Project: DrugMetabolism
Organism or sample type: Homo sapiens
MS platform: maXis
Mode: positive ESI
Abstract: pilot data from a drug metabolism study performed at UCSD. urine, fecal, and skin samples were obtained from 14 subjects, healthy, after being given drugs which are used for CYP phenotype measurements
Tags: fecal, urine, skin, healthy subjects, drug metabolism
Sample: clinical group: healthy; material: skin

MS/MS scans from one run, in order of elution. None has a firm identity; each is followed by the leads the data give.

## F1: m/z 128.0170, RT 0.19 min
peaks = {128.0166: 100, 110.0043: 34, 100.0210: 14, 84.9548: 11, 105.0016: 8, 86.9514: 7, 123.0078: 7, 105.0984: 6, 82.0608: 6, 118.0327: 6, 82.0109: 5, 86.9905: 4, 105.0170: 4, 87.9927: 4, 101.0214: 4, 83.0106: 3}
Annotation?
Tentatively Pyrithione, On1ccccc1=S (C5H5NOS, [M+H]+).

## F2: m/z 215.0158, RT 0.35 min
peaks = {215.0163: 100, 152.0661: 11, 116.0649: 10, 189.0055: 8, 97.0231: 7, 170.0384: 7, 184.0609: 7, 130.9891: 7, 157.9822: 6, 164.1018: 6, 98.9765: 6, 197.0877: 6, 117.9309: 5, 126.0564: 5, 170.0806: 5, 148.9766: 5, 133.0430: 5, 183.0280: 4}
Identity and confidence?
The ion is C6H8NaO7+. Another ion of the same compound would help confirm this.

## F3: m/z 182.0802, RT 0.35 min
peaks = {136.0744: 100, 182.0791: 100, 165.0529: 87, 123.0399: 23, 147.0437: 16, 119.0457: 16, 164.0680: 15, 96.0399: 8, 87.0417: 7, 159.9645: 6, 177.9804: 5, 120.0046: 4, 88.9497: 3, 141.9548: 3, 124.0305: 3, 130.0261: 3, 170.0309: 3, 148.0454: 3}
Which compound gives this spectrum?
[M+H]+ of C9H11NO3: Tyrosine, NC(Cc1ccc(O)cc1)C(=O)O. This scan alone may not settle the call. (p = 0.91).
Peaks: 136.0744 C8H10NO+ tyrosine immonium; 147.0437 C9H7O2+; 165.0529 C9H9O3+; 182.0791 C9H12NO3+ precursor
Candidates for C9H11NO3 [M+H]+, with the chance of each: Tyrosine, NC(Cc1ccc(O)cc1)C(=O)O, p=0.91; something else, p=0.09

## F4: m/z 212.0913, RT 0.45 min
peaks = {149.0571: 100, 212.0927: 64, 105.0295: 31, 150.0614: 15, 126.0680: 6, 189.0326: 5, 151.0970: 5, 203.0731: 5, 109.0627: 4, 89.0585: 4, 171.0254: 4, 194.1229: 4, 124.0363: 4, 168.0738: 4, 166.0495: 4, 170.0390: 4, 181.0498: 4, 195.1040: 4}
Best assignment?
Ion formula probably C10H14NO4+. Much of the strong signal is not assigned to this ion.

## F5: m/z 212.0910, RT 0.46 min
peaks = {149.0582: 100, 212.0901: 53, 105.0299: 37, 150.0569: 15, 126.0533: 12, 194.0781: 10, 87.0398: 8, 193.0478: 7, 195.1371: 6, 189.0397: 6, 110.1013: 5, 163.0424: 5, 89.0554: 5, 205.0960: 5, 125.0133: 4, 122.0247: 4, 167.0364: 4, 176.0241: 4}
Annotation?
Ion formula probably C10H14NO4+. (p = 0.60).
Peaks: 149.0582 C9H9O2+; 212.0901 C10H14NO4+ precursor
Candidates for C10H10O4 [M+NH4]+, with the chance of each: 2-formyloxyethyl benzoate, O=COCCOC(=O)c1ccccc1 (in silico), p=0.15; something else, p=0.85

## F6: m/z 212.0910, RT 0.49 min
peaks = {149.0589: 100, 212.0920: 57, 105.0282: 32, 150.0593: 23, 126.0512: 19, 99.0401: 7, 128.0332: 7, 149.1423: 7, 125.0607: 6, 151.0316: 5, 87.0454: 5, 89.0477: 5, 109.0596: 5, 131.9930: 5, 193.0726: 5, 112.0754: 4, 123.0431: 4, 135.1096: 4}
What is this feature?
Ion formula probably C10H14NO4+. (p = 0.60).
Peaks: 87.0454 C4H7O2+; 125.0607 C7H9O2+; 149.0589 C9H9O2+; 212.0920 C10H14NO4+ precursor
Candidates for C10H10O4 [M+NH4]+, with the chance of each: 2-formyloxyethyl benzoate, O=COCCOC(=O)c1ccccc1 (in silico), p=0.15; something else, p=0.85

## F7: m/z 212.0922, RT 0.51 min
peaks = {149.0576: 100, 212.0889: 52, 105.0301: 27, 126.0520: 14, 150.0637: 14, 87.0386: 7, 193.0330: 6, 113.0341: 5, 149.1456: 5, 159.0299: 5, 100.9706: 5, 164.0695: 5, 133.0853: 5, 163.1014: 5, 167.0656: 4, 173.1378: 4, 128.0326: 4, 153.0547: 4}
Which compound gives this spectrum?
Ion formula probably C10H14NO4+. (p = 0.60).
Peaks: 149.0576 C9H9O2+; 164.0695 C9H10NO2+; 212.0889 C10H14NO4+ precursor
Candidates for C10H10O4 [M+NH4]+, with the chance of each: 2-formyloxyethyl benzoate, O=COCCOC(=O)c1ccccc1 (in silico), p=0.15; something else, p=0.85

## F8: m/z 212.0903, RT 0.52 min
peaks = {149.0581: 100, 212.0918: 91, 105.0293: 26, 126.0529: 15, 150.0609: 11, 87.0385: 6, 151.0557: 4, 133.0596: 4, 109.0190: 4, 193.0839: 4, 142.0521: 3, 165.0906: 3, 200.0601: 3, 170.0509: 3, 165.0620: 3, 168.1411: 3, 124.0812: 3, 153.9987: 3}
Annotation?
C10H14NO4+; most likely C10H10O4 as [M+NH4]+. No structure assigned. (p = 0.75).
Peaks: 149.0581 C9H9O2+; 212.0918 C10H14NO4+ precursor
Candidates for C10H10O4 [M+NH4]+, with the chance of each: 2-formyloxyethyl benzoate, O=COCCOC(=O)c1ccccc1 (in silico), p=0.19; something else, p=0.81

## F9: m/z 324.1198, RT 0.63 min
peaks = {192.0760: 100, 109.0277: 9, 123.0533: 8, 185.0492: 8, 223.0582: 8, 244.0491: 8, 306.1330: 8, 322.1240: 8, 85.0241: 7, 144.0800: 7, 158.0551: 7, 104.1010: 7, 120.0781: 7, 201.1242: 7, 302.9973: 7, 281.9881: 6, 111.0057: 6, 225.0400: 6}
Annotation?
Losses from the precursor: C5H8O4 to 192.0760. Formula candidates: C14H18N3O6+, score 0.13. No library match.

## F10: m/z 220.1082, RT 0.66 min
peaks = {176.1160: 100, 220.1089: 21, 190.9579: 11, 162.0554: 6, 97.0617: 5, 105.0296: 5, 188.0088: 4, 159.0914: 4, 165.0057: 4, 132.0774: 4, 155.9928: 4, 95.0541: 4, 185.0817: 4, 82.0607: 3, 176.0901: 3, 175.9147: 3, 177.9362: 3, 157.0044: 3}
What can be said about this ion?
Formula candidates: C11H14N3O2+, score 0.39. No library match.

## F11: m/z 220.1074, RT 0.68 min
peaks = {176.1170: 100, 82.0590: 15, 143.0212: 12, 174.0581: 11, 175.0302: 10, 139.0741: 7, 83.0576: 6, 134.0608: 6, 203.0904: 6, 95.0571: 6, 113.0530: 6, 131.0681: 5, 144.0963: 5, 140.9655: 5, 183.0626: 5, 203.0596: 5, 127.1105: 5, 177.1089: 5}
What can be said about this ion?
Ion formula probably C11H14N3O2+. This spectrum alone may not be enough to confirm it. (p = 0.51).
Peaks: 134.0608 C8H8NO+; 139.0741 C8H11O2+; 176.1170 C10H14N3+

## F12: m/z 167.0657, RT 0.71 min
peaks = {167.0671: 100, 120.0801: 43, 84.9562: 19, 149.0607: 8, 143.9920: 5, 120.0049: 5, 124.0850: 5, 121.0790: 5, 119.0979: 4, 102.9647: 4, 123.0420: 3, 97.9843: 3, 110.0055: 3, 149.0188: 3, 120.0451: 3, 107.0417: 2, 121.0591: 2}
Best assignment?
Ion formula probably C4H11N2O5+. Another ion of the same compound would help confirm this.

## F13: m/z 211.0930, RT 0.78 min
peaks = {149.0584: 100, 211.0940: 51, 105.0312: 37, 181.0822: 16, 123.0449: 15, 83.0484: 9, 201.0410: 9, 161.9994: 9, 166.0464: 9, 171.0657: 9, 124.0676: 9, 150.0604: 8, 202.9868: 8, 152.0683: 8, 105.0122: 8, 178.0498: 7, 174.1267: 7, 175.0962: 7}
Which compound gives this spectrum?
Ion formula probably C9H16NaO4+. This scan alone may not settle the call.

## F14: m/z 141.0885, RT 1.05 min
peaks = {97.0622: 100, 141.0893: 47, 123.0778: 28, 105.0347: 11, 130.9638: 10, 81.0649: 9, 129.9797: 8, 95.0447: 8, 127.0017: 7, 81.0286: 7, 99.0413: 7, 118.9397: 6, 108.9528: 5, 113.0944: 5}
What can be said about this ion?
Ion formula probably C6H14NaO2+. This scan alone may not settle the call. (p = 0.74).
Peaks: 95.0447 C4H8NaO+; 97.0622 C4H10NaO+; 99.0413 C3H8NaO2+; 123.0778 C6H12NaO+; 141.0893 C6H14NaO2+ precursor
Candidates for C6H14O2 [M+Na]+, with the chance of each: 2-Butoxyethanol, CCCCOCCO, p=0.13; something else, p=0.87

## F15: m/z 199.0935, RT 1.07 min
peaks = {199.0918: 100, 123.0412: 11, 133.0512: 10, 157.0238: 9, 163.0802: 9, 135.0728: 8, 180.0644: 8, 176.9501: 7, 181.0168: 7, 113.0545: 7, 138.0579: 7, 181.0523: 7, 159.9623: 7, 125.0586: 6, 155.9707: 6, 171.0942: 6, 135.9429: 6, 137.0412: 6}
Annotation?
Ion formula probably C8H16NaO4+. Another ion of the same compound would help confirm this.
